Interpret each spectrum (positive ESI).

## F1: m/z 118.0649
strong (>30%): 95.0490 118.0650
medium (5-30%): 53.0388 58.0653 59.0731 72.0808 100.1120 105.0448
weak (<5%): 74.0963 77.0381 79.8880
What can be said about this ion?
Ion formula C8H8N+; adduct and structure open. It comes off at 380 s.

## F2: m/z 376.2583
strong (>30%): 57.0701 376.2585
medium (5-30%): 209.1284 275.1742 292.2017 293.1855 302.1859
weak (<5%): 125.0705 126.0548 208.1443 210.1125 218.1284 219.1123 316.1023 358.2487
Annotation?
[M+H]+ of C21H33N3O3, probably CC(C)(C)C(=O)Nc1cc(NC(=O)C(C)(C)C)cc(NC(=O)C(C)(C)C)c1. Class: Benzene and substituted derivatives. (p = 0.75). It comes off at 382 s.
Ranked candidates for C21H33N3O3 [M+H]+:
- CC(C)(C)C(=O)Nc1cc(NC(=O)C(C)(C)C)cc(NC(=O)C(C)(C)C)c1 (0.75)
- other (0.25)
Annotated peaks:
- m/z 376.2585 C21H34N3O3+ (precursor)
- m/z 302.1859 C17H24N3O2+ (loss of C4H10O)
- m/z 293.1855 C16H25N2O3+ (loss of C5H9N)
- m/z 292.2017 C16H26N3O2+ (*Nc1cc(NC(=O)C(C)(C)C)cc(NC(=O)C(C)(C)C)c1)
- m/z 275.1742 C16H23N2O2+ (*c1cc(NC(=O)C(C)(C)C)cc(NC(=O)C(C)(C)C)c1)
- m/z 219.1123 C12H15N2O2+
- m/z 218.1284 C12H16N3O+
- m/z 210.1125 C11H16NO3+
- m/z 209.1284 C11H17N2O2+
- m/z 126.0548 C6H8NO2+
- m/z 125.0705 C6H9N2O+
- m/z 57.0701 C4H9+ (*C(C)(C)C)

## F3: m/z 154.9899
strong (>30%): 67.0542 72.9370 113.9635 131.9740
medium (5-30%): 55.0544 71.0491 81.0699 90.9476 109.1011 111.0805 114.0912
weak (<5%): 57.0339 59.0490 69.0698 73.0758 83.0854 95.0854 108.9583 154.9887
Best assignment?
Reads as iron adduct ion (FeC4H7N2O+). (p = 0.95). It comes off at 379 s.

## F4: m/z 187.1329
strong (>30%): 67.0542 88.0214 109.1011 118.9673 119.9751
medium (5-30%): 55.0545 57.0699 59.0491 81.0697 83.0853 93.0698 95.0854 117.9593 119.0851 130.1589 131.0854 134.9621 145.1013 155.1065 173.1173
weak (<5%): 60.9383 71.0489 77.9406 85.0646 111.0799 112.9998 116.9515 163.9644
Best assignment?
Ion C10H19O3+, likely [M+H]+ of C10H18O3; structure open. (p = 0.87). It comes off at 379 s.
Ranked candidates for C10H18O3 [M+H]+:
- Methyl 9-oxononanoate, COC(=O)CCCCCCCC=O (0.06)
- methyl 2-formyloctanoate, CCCCCCC(C=O)C(=O)OC (0.04)
- other (0.90)
Annotated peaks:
- m/z 173.1173 C9H17O3+ (loss of CH2)
- m/z 155.1065 C9H15O2+ (loss of CH4O)
- m/z 119.0851 C9H11+ (loss of CH8O3)
- m/z 111.0799 C7H11O+ (loss of C3H8O2)
- m/z 109.1011 C8H13+ (loss of C2H6O3)
- m/z 95.0854 C7H11+ (loss of C3H8O3)
- m/z 93.0698 C7H9+ (loss of C3H10O3)
- m/z 85.0646 C5H9O+
- m/z 83.0853 C6H11+
- m/z 81.0697 C6H9+
- m/z 71.0489 C4H7O+
- m/z 67.0542 C5H7+
- m/z 59.0491 C3H7O+
- m/z 57.0699 C4H9+
- m/z 55.0545 C4H7+

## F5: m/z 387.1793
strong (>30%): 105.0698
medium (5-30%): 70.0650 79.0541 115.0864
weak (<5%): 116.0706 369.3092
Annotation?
Small ions: 115.0864 C5H11N2O+, 105.0698 C8H9+, 79.0541 C6H7+, 70.0650 C4H8N+. It comes off at 381 s.

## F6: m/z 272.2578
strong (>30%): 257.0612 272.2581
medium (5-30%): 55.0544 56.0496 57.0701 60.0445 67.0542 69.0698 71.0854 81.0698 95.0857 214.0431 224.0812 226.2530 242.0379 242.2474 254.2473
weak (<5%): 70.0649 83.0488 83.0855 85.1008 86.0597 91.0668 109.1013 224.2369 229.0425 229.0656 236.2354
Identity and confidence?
Tentative composition C16H34NO2+. (p = 0.85). It comes off at 383 s.
Ranked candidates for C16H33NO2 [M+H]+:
- 3-dehydrohexadecasphinganine, CCCCCCCCCCCCCC(=O)C(N)CO (0.12)
- other (0.88)
Annotated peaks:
- m/z 272.2581 C16H34NO2+ (precursor)
- m/z 254.2473 C16H32NO+ (loss of H2O)
- m/z 242.2474 C15H32NO+ (loss of CH2O)
- m/z 226.2530 C15H32N+ (loss of CH2O2)
- m/z 109.1013 C8H13+
- m/z 95.0857 C7H11+
- m/z 86.0597 C4H8NO+
- m/z 85.1008 C6H13+
- m/z 83.0855 C6H11+
- m/z 81.0698 C6H9+
- m/z 71.0854 C5H11+
- m/z 70.0649 C4H8N+
- m/z 69.0698 C5H9+
- m/z 67.0542 C5H7+
- m/z 60.0445 C2H6NO+
- m/z 57.0701 C4H9+
- m/z 56.0496 C3H6N+
- m/z 55.0544 C4H7+

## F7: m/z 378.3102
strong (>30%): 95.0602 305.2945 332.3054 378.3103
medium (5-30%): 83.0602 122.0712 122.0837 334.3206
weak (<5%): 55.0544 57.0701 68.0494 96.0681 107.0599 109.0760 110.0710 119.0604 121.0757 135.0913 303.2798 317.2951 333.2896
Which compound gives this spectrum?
Ion formula C22H40N3O2+; adduct and structure open. Class: Carboxylic acids and derivatives. A better scan would help confirm this. (p = 0.92). It comes off at 381 s.
Ranked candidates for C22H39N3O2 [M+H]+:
- CCCCCCC=CCCCCCCCCNC(Cc1cnc[nH]1)C(=O)O (in silico) (0.06)
- CCCCCCCCCCCCCCCC1NC(C(=O)O)Cc2[nH]cnc21 (in silico) (0.05)
- other (0.89)
Annotated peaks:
- m/z 378.3103 C22H40N3O2+ (precursor)
- m/z 334.3206 C21H40N3+ (loss of CO2)
- m/z 332.3054 C21H38N3+ (loss of CH2O2)
- m/z 317.2951 C21H37N2+ (loss of CH3NO2)
- m/z 305.2945 C20H37N2+ (loss of C2H3NO2)
- m/z 303.2798 C20H35N2+ (loss of C2H5NO2)
- m/z 135.0913 C8H11N2+
- m/z 122.0837 C7H10N2+•
- m/z 122.0712 C6H8N3+
- m/z 121.0757 C7H9N2+
- m/z 119.0604 C7H7N2+
- m/z 110.0710 C5H8N3+
- m/z 109.0760 C6H9N2+
- m/z 107.0599 C6H7N2+
- m/z 95.0602 C5H7N2+
- m/z 83.0602 C4H7N2+
- m/z 68.0494 C4H6N+
- m/z 57.0701 C4H9+

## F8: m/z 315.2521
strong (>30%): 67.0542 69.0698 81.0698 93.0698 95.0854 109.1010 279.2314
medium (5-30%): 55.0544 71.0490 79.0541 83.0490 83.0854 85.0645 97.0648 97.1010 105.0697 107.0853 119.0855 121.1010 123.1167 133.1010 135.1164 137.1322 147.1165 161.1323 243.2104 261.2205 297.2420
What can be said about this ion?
A weak lead: FA 18:1;O2, C18H34O4, [M+H]+. (p = 0.55). It comes off at 380 s.
Annotated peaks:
- m/z 297.2420 C18H33O3+ (loss of H2O)
- m/z 279.2314 C18H31O2+ (loss of 2 H2O)
- m/z 261.2205 C18H29O+ (loss of 3 H2O)
- m/z 243.2104 C18H27+ (loss of H8O4)
- m/z 161.1323 C12H17+
- m/z 147.1165 C11H15+
- m/z 137.1322 C10H17+
- m/z 135.1164 C10H15+
- m/z 133.1010 C10H13+
- m/z 123.1167 C9H15+
- m/z 121.1010 C9H13+
- m/z 119.0855 C9H11+
- m/z 109.1010 C8H13+
- m/z 107.0853 C8H11+
- m/z 105.0697 C8H9+
- m/z 97.1010 C7H13+
- m/z 97.0648 C6H9O+
- m/z 95.0854 C7H11+
- m/z 93.0698 C7H9+
- m/z 85.0645 C5H9O+
- m/z 83.0854 C6H11+
- m/z 83.0490 C5H7O+
- m/z 81.0698 C6H9+
- m/z 79.0541 C6H7+
- m/z 71.0490 C4H7O+
- m/z 69.0698 C5H9+
- m/z 67.0542 C5H7+
- m/z 55.0544 C4H7+

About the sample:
Source: Mus musculus
Acquired on: Q Exactive
Material: feces
Extract: 70% methanol
Genotype: wild type
Project: BAAT knockout mouse metabolome
Accession: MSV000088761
